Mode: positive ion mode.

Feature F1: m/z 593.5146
95.088 -> I=12 C7H11+; 109.102 -> I=16 C8H13+; 123.043 -> I=12; 263.239 -> I=11 C18H31O+; 313.275 -> I=100 C19H37O3+; 314.279 -> I=18; 337.276 -> I=75 C21H37O3+; 338.278 -> I=15; 575.504 -> I=25 C37H67O4+ loss of H2O; 576.506 -> I=10
ID: Tentative composition C37H69O5+. Observed at 629 s.

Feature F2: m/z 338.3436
83.087 -> I=100 C6H11+; 95.087 -> I=68 C7H11+; 97.103 -> I=84 C7H13+; 109.102 -> I=51 C8H13+; 111.082 -> I=49 C7H11O+; 114.093 -> I=43 C6H12NO+; 121.102 -> I=53 C9H13+; 135.119 -> I=86 C10H15+; 149.135 -> I=57 C11H17+; 338.345 -> I=57 C22H44NO+ (precursor)
ID: Ion C22H44NO+, likely [M+H]+ of C22H43NO; structure open. Class: Fatty Acyls. Observed at 580 s.

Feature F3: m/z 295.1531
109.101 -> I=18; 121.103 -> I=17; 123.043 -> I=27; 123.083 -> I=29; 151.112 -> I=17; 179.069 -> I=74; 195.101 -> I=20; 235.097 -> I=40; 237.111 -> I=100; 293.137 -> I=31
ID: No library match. No formula scored well. Observed at 614 s.

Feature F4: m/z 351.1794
123.044 -> I=20; 123.082 -> I=22 C8H11O+; 193.087 -> I=21; 235.096 -> I=67 C11H16NaO4+; 237.112 -> I=34 C11H18NaO4+; 291.159 -> I=21 C15H24NaO4+ loss of C2H4O2; 293.137 -> I=100 C14H22NaO5+ loss of C3H6O; 349.171 -> I=23; 349.198 -> I=40; 351.178 -> I=57 C17H28NaO6+ (precursor)
ID: Ion C17H28NaO6+, likely [M+Na]+ of C17H28O6; structure open. Observed at 644 s.

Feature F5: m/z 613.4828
135.119 -> I=15 C10H15+; 149.135 -> I=17 C11H17+; 197.079 -> I=16; 209.080 -> I=16; 261.224 -> I=20 C18H29O+; 335.260 -> I=40 C21H35O3+; 337.276 -> I=19 C21H37O3+; 595.474 -> I=19 C39H63O4+ loss of H2O; 611.428 -> I=48; 613.482 -> I=100 C39H65O5+ (precursor)
ID: Tentative composition C39H65O5+. Observed at 567 s.

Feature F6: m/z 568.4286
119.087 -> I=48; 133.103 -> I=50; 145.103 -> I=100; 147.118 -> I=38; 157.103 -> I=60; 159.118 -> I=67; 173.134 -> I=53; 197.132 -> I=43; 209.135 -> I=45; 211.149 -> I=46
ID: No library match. Tentative formulas, best first: C32H58NO7+ (score 0.09, explains 100%). By mass alone: 157.103 C12H13+. Observed at 577 s.

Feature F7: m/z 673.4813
95.086 -> I=8 C7H11+; 123.043 -> I=18; 155.010 -> I=8 C3H8O5P+; 197.080 -> I=11; 209.082 -> I=11; 311.151 -> I=9; 329.160 -> I=10; 573.486 -> I=8; 575.504 -> I=100 C37H67O4+ loss of H3PO4; 576.506 -> I=42
ID: Ion C37H70O8P+, likely [M+H]+ of C37H69O8P; structure open. Class: Glycerophospholipids. Observed at 598 s.

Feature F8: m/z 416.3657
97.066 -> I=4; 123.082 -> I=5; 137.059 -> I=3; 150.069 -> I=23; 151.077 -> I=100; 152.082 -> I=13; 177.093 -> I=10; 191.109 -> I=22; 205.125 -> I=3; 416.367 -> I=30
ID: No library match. Tentative formulas, best first: C26H46N3O+ (score 0.18, explains 92%). Observed at 641 s.

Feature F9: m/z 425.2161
123.042 -> I=69; 137.060 -> I=35; 165.093 -> I=43 C10H13O2+; 193.087 -> I=43; 195.103 -> I=38; 209.080 -> I=31; 223.096 -> I=34 C10H16NaO4+; 237.111 -> I=100 C11H18NaO4+; 293.136 -> I=35 C14H22NaO5+; 295.153 -> I=46 C14H24NaO5+
ID: Ion C20H34NaO8+, likely [M+Na]+ of C20H34O8; structure open. Observed at 626 s.

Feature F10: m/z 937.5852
123.044 -> I=1; 137.058 -> I=1; 335.260 -> I=1 C21H35O3+; 337.276 -> I=5 C21H37O3+; 599.501 -> I=1; 617.516 -> I=1; 659.364 -> I=3; 681.349 -> I=3; 682.347 -> I=1; 937.584 -> I=100 C51H86O13P+ (precursor)
ID: A weak lead: PI 42:7, C51H85O13P, [M+H]+. Observed at 606 s.

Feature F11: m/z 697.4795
95.087 -> I=9 C7H11+; 109.103 -> I=11 C8H13+; 123.042 -> I=16; 123.118 -> I=9 C9H15+; 263.239 -> I=17 C18H31O+; 337.276 -> I=22 C21H37O3+; 597.488 -> I=31 C39H65O4+ loss of H5O4P; 599.503 -> I=100 C39H67O4+ loss of H3PO4; 600.509 -> I=44; 601.517 -> I=25
ID: Likely the lipid PA 36:4 (C39H69O8P, [M+H]+). Observed at 602 s.

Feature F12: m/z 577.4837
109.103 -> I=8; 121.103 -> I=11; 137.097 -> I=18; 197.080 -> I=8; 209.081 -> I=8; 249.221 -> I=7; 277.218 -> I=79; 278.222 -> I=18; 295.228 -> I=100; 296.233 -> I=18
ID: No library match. Tentative formulas, best first: C31H65N2O7+ (score 0.10, explains 91%). By mass alone: 121.103 C9H13+, 109.103 C8H13+. Observed at 647 s.

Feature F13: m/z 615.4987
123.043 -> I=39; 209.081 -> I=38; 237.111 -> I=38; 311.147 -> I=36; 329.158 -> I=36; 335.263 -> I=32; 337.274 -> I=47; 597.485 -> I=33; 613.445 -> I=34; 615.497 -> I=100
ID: Ion formula C39H67O5+; adduct and structure open. A better scan would help confirm this. Observed at 590 s.

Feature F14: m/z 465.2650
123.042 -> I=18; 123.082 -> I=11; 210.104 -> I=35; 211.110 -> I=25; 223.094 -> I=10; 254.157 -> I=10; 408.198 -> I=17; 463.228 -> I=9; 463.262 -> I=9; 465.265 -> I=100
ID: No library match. No formula scored well. Observed at 639 s.

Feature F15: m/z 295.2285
95.087 -> I=25 C7H11+; 107.087 -> I=19 C8H11+; 109.103 -> I=25 C8H13+; 123.082 -> I=33 C8H11O+; 137.098 -> I=24 C9H13O+; 151.114 -> I=18 C10H15O+; 179.069 -> I=93; 195.102 -> I=18 C11H15O3+; 235.095 -> I=24; 237.111 -> I=100
ID: Ion formula C18H31O3+; adduct and structure open. Observed at 645 s.

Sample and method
Species: Zea mays
MS platform: maXis
Preparation in this study: Foodomics extraction protocol for silage samples; LC-MS on a maXis QTOF instrument.
Material: corn silage
Treatment: before ensiling
Dataset: Corn silage samples 2017-2018
